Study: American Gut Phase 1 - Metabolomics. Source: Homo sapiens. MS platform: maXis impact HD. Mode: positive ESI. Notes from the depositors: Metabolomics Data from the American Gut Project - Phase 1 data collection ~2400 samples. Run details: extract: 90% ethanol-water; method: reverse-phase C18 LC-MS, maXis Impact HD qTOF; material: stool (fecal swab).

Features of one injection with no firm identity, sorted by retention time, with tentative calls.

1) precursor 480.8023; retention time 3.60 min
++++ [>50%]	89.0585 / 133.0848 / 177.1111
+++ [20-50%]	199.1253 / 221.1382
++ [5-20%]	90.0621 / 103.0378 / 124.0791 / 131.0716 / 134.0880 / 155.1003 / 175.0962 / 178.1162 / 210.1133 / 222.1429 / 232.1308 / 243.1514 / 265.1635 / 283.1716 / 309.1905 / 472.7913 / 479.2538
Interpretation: Low-mass fragments fit 103.0378 C4H7O3+, 89.0585 C4H9O2+. Commonly read as 89.0585 (polyethylene glycol unit), though other structures fit.

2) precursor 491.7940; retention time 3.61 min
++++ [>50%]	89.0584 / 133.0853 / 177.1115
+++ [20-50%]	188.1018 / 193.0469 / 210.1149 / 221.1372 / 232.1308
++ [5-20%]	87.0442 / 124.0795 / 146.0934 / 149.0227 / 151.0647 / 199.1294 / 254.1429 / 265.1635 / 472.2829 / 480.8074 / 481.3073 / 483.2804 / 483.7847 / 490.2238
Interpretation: Low-mass fragments fit 89.0584 C4H9O2+, 87.0442 C4H7O2+. Commonly read as 89.0584 (polyethylene glycol unit), though other structures fit.

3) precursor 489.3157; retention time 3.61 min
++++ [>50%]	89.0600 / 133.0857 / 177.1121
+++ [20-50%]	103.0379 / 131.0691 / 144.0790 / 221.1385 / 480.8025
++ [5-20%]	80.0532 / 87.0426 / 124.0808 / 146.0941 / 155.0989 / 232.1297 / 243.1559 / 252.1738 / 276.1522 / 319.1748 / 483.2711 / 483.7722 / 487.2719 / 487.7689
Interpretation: Low-mass fragments fit 133.0857 C6H13O3+, 103.0379 C4H7O3+, 89.0600 C4H9O2+. Commonly read as 133.0857 (polyethylene glycol unit), 89.0600 (polyethylene glycol unit), though other structures fit.

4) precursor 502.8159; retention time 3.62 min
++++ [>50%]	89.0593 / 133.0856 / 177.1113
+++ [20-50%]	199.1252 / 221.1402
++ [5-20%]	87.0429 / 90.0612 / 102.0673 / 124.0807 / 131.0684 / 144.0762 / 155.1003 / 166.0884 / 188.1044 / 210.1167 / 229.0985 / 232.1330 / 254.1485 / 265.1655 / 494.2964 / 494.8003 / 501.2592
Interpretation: Low-mass fragments fit 133.0856 C6H13O3+, 89.0593 C4H9O2+, 87.0429 C4H7O2+. Commonly read as 133.0856 (polyethylene glycol unit), 89.0593 (polyethylene glycol unit), though other structures fit.

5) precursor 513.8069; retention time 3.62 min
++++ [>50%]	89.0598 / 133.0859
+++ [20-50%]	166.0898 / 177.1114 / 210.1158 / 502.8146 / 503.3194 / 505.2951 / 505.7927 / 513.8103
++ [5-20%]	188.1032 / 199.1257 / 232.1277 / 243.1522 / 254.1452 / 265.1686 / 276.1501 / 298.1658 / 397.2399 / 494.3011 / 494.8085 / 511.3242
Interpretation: Low-mass fragments fit 133.0859 C6H13O3+, 89.0598 C4H9O2+. Commonly read as 133.0859 (polyethylene glycol unit), 89.0598 (polyethylene glycol unit), though other structures fit.

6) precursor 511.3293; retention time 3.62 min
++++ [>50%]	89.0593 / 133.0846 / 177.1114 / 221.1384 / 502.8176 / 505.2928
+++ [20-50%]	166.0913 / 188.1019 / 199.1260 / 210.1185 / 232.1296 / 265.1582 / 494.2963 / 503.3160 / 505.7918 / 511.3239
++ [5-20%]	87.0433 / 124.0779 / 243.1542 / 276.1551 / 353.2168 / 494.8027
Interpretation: Best ion formula, uncertain: C28H47O8+. This scan alone may not settle the call. Estimated probability 0.53.

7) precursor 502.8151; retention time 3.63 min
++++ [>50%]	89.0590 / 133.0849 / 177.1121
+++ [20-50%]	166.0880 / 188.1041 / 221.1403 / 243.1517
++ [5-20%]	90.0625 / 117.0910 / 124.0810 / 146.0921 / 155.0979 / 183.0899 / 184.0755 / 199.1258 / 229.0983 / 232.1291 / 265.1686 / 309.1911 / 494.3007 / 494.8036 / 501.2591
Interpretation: Low-mass fragments fit 117.0910 C6H13O2+, 89.0590 C4H9O2+. Commonly read as 89.0590 (polyethylene glycol unit), though other structures fit.

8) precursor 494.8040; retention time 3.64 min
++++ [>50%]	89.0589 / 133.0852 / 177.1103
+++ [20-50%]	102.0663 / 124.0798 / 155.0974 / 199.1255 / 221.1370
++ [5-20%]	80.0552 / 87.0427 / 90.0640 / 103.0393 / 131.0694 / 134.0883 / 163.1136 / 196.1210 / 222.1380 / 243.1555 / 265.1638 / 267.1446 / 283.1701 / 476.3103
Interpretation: Low-mass fragments fit 103.0393 C4H7O3+, 89.0589 C4H9O2+, 87.0427 C4H7O2+. Commonly read as 89.0589 (polyethylene glycol unit), though other structures fit.

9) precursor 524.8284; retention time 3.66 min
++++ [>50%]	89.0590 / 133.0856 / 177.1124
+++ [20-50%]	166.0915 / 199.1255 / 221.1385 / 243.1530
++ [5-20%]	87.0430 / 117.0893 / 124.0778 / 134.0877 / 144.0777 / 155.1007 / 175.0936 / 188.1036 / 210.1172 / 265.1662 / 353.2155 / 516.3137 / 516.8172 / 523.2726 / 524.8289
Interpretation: Low-mass fragments fit 133.0856 C6H13O3+, 89.0590 C4H9O2+, 87.0430 C4H7O2+. Commonly read as 133.0856 (polyethylene glycol unit), 89.0590 (polyethylene glycol unit), though other structures fit.

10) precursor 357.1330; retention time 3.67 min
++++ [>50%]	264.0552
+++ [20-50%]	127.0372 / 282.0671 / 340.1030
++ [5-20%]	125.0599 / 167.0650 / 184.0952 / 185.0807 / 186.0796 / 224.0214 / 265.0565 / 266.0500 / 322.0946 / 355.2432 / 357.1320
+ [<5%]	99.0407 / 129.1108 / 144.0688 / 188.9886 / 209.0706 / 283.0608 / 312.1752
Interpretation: Tentatively topiramate, CC1(C)OC2COC3(COS(N)(=O)=O)OC(C)(C)OC3C2O1 or a related isomer (C12H21NO8S, [M+NH4]+).

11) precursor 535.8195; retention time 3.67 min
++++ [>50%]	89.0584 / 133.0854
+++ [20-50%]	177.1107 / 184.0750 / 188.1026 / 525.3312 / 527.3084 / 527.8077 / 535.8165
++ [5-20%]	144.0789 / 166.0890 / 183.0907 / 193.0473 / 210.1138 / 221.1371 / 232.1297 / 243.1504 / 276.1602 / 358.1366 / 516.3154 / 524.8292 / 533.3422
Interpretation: Low-mass fragments fit 89.0584 C4H9O2+. Commonly read as 89.0584 (polyethylene glycol unit), though other structures fit.

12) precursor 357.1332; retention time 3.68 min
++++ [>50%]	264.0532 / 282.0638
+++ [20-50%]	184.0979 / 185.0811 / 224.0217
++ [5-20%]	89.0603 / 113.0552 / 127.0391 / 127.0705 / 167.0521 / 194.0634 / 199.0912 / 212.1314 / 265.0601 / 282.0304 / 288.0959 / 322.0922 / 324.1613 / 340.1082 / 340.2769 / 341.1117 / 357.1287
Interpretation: Likely topiramate, CC1(C)OC2COC3(COS(N)(=O)=O)OC(C)(C)OC3C2O1 or a close isomer (C12H21NO8S, [M+NH4]+). Class: Dioxolopyrans. Estimated probability 0.88.
Candidates for C12H21NO8S [M+NH4]+, with the chance of each: topiramate, CC1(C)OC2COC3(COS(N)(=O)=O)OC(C)(C)OC3C2O1 (0.40); CC1(C)OCC2OC3(COS(N)(=O)=O)OC(C)(C)OC3C2O1 (0.03); none of these (0.57)

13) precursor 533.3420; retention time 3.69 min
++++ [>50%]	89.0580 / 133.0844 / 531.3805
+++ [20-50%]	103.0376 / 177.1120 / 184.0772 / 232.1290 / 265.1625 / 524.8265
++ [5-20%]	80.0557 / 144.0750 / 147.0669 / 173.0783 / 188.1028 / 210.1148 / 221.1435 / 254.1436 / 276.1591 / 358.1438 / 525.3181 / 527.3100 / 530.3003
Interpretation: Low-mass fragments fit 103.0376 C4H7O3+.

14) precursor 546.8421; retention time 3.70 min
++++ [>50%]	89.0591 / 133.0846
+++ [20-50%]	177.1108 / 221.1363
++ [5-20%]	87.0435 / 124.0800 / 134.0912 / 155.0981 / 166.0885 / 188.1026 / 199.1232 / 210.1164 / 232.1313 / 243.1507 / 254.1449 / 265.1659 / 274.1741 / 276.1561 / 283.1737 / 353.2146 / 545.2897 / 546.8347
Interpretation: Low-mass fragments fit 89.0591 C4H9O2+, 87.0435 C4H7O2+. Commonly read as 89.0591 (polyethylene glycol unit), though other structures fit.

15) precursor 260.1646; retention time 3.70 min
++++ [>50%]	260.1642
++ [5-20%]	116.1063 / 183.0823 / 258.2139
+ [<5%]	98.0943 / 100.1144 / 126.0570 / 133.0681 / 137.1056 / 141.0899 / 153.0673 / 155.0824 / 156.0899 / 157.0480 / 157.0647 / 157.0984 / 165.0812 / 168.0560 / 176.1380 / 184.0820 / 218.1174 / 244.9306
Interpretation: Neutral losses: C3H6 to 218.1174. Ion C16H22NO2+, likely [M+H]+ of C16H21NO2; structure open.
